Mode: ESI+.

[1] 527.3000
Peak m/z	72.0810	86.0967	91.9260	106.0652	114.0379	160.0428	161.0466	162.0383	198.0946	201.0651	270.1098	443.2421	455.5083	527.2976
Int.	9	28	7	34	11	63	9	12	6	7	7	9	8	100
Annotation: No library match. No formula scored well. Small ions: 106.0652 C7H8N+, 86.0967 C5H12N+, 72.0810 C4H10N+. Often a marker: 86.0967 (leucine or isoleucine immonium); isomers are possible. RT = 4.9 min

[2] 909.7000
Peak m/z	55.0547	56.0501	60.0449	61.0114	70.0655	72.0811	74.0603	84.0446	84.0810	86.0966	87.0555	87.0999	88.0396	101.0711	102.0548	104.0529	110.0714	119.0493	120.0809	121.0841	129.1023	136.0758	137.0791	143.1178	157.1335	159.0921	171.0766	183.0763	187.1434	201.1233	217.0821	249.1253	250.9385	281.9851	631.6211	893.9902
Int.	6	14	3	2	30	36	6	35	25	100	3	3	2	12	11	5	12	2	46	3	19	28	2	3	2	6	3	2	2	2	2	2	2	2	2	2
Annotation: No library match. No formula scored well. Small ions: 159.0921 C10H11N2+, 136.0758 C8H10NO+, 120.0809 C8H10N+, 110.0714 C5H8N3+, 102.0548 C4H8NO2+, 101.0711 C4H9N2O+, 86.0966 C5H12N+, 84.0810 C5H10N+, 84.0446 C4H6NO+, 74.0603 C3H8NO+, 72.0811 C4H10N+, 70.0655 C4H8N+, 56.0501 C3H6N+, 55.0547 C4H7+. Often a marker: 136.0758 (tyrosine immonium), 120.0809 (phenylalanine immonium), 86.0966 (leucine or isoleucine immonium); isomers are possible. RT = 5.1 min

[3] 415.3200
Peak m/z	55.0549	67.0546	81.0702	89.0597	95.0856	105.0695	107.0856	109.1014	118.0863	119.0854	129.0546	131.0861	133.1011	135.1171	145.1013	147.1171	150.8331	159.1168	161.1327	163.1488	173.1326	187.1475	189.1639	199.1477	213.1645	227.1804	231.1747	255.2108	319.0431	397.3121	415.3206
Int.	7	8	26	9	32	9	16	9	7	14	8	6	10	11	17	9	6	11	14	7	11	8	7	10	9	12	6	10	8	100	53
ion	C4H7+	C5H7+	C6H9+	-	C7H11+	C8H9+	C8H11+	C8H13+	-	C9H11+	C6H9O3+	C10H11+	C10H13+	C10H15+	C11H13+	C11H15+	-	C12H15+	C12H17+	C12H19+	C13H17+	C14H19+	C14H21+	C15H19+	C16H21+	C17H23+	C16H23O+	C19H27+	-	C27H41O2+ (H2O lost)	precursor
Annotation: Tentatively trihydroxycholestanoic acid, CC(CCCC(C)C1CCC2C3C(O)CC4CC(O)CCC4(C)C3CC(O)C12C)C(=O)O or a related isomer (C27H46O5, [M+H-2H2O]+). (p = 0.63). RT = 5.0 min.
Candidates for C27H46O5 [M+H-2H2O]+, with the chance of each: trihydroxycholestanoic acid, CC(CCCC(C)C1CCC2C3C(O)CC4CC(O)CCC4(C)C3CC(O)C12C)C(=O)O, p=16%; CCC1C(O)C2C(CC(O)C3(C)C(C(C)CC(C)C(=O)O)CCC23)C2(C)CCC(O)CC12, p=3%; not listed, p=81%

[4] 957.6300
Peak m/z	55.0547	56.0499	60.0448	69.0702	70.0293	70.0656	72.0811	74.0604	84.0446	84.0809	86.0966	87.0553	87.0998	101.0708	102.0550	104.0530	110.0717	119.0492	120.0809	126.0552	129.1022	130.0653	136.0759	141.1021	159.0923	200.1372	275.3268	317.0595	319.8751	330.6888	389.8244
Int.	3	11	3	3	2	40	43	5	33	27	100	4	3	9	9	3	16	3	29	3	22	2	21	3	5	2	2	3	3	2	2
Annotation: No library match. No formula scored well. Small ions: 136.0759 C8H10NO+, 120.0809 C8H10N+, 102.0550 C4H8NO2+, 101.0708 C4H9N2O+, 86.0966 C5H12N+, 84.0809 C5H10N+, 84.0446 C4H6NO+, 72.0811 C4H10N+, 70.0656 C4H8N+, 56.0499 C3H6N+. Often a marker: 136.0759 (tyrosine immonium), 120.0809 (phenylalanine immonium), 86.0966 (leucine or isoleucine immonium); isomers are possible. RT = 5.1 min

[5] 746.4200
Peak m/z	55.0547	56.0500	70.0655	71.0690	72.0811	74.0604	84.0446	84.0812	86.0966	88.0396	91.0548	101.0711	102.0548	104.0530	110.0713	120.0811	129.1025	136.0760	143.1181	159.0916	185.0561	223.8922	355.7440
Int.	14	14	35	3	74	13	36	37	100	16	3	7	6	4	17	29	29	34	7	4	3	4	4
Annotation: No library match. No formula scored well. Small ions: 143.1181 C7H15N2O+, 136.0760 C8H10NO+, 120.0811 C8H10N+, 110.0713 C5H8N3+, 102.0548 C4H8NO2+, 101.0711 C4H9N2O+, 88.0396 C3H6NO2+, 86.0966 C5H12N+, 84.0812 C5H10N+, 84.0446 C4H6NO+, 74.0604 C3H8NO+, 72.0811 C4H10N+, 70.0655 C4H8N+, 56.0500 C3H6N+, 55.0547 C4H7+. Often a marker: 136.0760 (tyrosine immonium), 120.0811 (phenylalanine immonium), 110.0713 (histidine immonium); isomers are possible. RT = 5.4 min

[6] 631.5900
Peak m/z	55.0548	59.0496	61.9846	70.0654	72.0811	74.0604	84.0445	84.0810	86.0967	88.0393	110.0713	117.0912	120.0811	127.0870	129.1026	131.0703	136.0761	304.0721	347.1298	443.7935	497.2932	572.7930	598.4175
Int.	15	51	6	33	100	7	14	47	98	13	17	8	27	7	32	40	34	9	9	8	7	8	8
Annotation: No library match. Formula candidates: C37H80N2O3P+ (score 0.77, explains 81%). Top candidate: [M+H]+ of C37H79N2O3P. If C37H80N2O3P+: fragment formulas: 120.0811 C8H10N+, 86.0967 C5H12N+, 84.0810 C5H10N+, 72.0811 C4H10N+, 70.0654 C4H8N+, 55.0548 C4H7+. RT = 5.2 min

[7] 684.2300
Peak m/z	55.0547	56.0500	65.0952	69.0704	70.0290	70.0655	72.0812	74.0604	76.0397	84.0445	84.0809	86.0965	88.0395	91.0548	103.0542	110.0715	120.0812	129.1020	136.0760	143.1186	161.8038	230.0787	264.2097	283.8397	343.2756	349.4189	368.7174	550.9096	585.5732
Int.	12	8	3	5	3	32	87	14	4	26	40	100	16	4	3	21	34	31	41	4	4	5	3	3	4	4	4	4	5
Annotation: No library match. No formula scored well. Small ions: 136.0760 C8H10NO+, 120.0812 C8H10N+, 110.0715 C5H8N3+, 88.0395 C3H6NO2+, 86.0965 C5H12N+, 84.0809 C5H10N+, 84.0445 C4H6NO+, 74.0604 C3H8NO+, 72.0812 C4H10N+, 70.0655 C4H8N+, 56.0500 C3H6N+, 55.0547 C4H7+. Often a marker: 136.0760 (tyrosine immonium), 120.0812 (phenylalanine immonium), 110.0715 (histidine immonium); isomers are possible. RT = 5.2 min

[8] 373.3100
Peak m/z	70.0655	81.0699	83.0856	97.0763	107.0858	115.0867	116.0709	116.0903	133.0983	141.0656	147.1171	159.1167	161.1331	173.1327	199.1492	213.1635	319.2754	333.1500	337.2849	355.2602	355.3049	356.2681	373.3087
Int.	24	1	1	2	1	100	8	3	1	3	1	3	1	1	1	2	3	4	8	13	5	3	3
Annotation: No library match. No formula scored well. Small ions: 116.0709 C5H10NO2+, 115.0867 C5H11N2O+, 70.0655 C4H8N+. Often a marker: 70.0655 (proline immonium); isomers are possible. RT = 5.1 min

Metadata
Species: Mus musculus
Instrument: Q Exactive
Study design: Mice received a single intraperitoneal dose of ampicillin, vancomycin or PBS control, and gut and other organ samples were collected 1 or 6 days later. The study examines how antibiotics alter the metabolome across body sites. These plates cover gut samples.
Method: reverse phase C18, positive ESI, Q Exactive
Extract: methanol-water (1:1)
Material: caecum
Title: ABX 3D Mouse Plates 1-16
Accession: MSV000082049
